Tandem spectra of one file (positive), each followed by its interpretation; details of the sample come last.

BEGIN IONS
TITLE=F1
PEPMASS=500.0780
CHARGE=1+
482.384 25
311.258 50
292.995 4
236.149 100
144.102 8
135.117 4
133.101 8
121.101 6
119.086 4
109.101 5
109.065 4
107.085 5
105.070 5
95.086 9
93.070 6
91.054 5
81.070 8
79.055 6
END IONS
Small ions: 144.102 C7H14NO2+, 133.101 C10H13+, 121.101 C9H13+, 107.085 C8H11+, 105.070 C8H9+, 95.086 C7H11+, 93.070 C7H9+, 81.070 C6H9+, 79.055 C6H7+. Formula: undetermined. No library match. RT = 617 s

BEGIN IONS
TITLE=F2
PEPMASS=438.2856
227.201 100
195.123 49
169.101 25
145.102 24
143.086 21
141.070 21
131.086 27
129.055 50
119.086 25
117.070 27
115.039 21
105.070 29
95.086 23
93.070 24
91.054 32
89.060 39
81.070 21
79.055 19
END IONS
C24H40NO6+; most likely C24H36O6 as [M+NH4]+. No structure assigned. Confidence 0.80. RT = 632 s.
Annotated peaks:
227.201: C14H27O2+
195.123: C8H19O5+
169.101: C13H13+
145.102: C11H13+
143.086: C11H11+
141.070: C11H9+
131.086: C10H11+
129.055: C6H9O3+
119.086: C9H11+
117.070: C9H9+
115.039: C5H7O3+
105.070: C8H9+
95.086: C7H11+
93.070: C7H9+
91.054: C7H7+
81.070: C6H9+
79.055: C6H7+

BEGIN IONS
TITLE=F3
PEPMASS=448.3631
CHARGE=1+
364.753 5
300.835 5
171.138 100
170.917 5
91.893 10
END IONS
Best ion formula, uncertain: C24H50NO6+. Confidence 0.62. RT = 662 s.
Annotated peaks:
171.138: C10H19O2+

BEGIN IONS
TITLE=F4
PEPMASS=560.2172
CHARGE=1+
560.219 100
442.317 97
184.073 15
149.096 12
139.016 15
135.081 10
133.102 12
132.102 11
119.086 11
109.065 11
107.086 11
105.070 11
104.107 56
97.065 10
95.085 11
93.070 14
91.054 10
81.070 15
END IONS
Small ions: 149.096 C10H13O+, 135.081 C9H11O+, 133.102 C10H13+, 132.102 C6H14NO2+, 119.086 C9H11+, 109.065 C7H9O+, 107.086 C8H11+, 105.070 C8H9+, 104.107 C5H14NO+, 97.065 C6H9O+, 95.085 C7H11+, 93.070 C7H9+, 91.054 C7H7+, 81.070 C6H9+. Possible markers: 104.107 (choline). Formula: undetermined. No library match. RT = 575 s

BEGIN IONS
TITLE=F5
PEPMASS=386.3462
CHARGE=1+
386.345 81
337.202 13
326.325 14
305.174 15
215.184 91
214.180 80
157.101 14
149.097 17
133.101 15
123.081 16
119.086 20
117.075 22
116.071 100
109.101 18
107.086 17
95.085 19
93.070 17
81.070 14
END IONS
C22H45N2O3+; most likely C22H44N2O3 as [M+H]+. No structure assigned. The selected precursor is its M+1 isotope peak. Confidence 0.71. RT = 543 s

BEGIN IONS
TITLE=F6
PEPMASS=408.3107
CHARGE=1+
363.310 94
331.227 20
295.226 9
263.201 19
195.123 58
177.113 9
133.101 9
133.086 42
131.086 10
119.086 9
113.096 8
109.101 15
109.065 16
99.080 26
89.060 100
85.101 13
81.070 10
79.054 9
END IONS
Best ion formula, uncertain: C24H42NO4+. Confidence 0.57. RT = 646 s.
Annotated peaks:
331.227: C21H31O3+
263.201: C17H27O2+
133.101: C10H13+
131.086: C10H11+
119.086: C9H11+
113.096: C7H13O+
109.101: C8H13+
109.065: C7H9O+
99.080: C6H11O+
85.101: C6H13+
81.070: C6H9+
79.054: C6H7+

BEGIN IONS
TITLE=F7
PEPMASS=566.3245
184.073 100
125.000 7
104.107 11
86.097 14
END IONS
Tentatively the lipid PC 22:5 (C30H50NO8P, [M+H-H2O]+). Confidence 0.51. RT = 587 s.
Annotated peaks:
184.073: C5H15NO4P+
125.000: C2H6O4P+
104.107: C5H14NO+
86.097: C5H12N+

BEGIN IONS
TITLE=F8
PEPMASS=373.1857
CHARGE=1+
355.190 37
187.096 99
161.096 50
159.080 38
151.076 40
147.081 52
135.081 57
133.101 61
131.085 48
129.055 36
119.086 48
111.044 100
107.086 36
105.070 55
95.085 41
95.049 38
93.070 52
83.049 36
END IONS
Best ion formula, uncertain: C18H29O8+. Confidence 0.79. RT = 542 s.
Annotated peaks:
187.096: C9H15O4+
161.096: C11H13O+
159.080: C11H11O+
151.076: C9H11O2+
147.081: C10H11O+
135.081: C9H11O+
133.101: C10H13+
131.085: C10H11+
129.055: C6H9O3+
119.086: C9H11+
111.044: C6H7O2+
107.086: C8H11+
105.070: C8H9+
95.085: C7H11+
95.049: C6H7O+
93.070: C7H9+
83.049: C5H7O+

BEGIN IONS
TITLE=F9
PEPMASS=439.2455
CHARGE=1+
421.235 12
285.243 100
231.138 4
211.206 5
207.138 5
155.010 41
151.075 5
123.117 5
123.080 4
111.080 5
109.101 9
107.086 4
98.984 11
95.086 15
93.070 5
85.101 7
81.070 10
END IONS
Likely the lipid LPG 14:0 (C20H41O9P, [M+H-H2O]+). Confidence 0.70. RT = 599 s.
Annotated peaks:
421.235: C20H38O7P+
285.243: C17H33O3+
231.138: C15H19O2+
211.206: C14H27O+
207.138: C13H19O2+
155.010: C3H8O5P+
151.075: C9H11O2+
123.117: C9H15+
123.080: C8H11O+
111.080: C7H11O+
109.101: C8H13+
107.086: C8H11+
98.984: H4O4P+
95.086: C7H11+
93.070: C7H9+
85.101: C6H13+
81.070: C6H9+

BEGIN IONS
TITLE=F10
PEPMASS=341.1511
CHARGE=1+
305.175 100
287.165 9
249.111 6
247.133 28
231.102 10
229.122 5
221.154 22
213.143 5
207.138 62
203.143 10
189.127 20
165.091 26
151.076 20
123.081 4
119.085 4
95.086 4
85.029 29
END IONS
Neutral losses: HCl to 305.175. Small ions: 165.091 C10H13O2+, 151.076 C9H11O2+, 85.029 C4H5O2+. Formula: undetermined. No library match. RT = 529 s

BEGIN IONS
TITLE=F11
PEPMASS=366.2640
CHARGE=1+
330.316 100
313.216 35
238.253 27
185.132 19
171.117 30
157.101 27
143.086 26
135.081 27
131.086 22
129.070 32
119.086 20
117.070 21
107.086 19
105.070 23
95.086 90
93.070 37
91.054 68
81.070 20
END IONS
Ion formula C21H36NO4+; adduct and structure open. Confidence 1.00. RT = 593 s.
Annotated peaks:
313.216: C21H29O2+
238.253: C16H32N+
185.132: C14H17+
171.117: C13H15+
157.101: C12H13+
143.086: C11H11+
135.081: C9H11O+
131.086: C10H11+
129.070: C10H9+
119.086: C9H11+
117.070: C9H9+
107.086: C8H11+
105.070: C8H9+
95.086: C7H11+
93.070: C7H9+
91.054: C7H7+
81.070: C6H9+

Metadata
Source given for the study: Ocean Environmental Samples
Instrument: Q Exactive
Study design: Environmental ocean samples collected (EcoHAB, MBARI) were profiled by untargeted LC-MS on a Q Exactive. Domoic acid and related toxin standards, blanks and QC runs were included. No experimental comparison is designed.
Sample: method: Q Exactive
Project: 220420 EcoHABMBARI0421 EnvMetabOrbi
Accession: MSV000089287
